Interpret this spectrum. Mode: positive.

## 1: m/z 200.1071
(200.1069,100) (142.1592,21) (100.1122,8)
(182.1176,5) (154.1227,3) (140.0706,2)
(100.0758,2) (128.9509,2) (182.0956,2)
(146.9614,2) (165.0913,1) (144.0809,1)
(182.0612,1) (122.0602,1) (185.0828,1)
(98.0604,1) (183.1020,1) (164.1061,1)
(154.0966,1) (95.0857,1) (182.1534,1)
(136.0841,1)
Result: Ion C13H14NO+, likely [M+H]+ of C13H13NO; structure open. Retention time: 242 s.

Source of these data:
Source given for the study: environmental samples
Mass spectrometer: Q Exactive
Material: aerosol filter extract
Study: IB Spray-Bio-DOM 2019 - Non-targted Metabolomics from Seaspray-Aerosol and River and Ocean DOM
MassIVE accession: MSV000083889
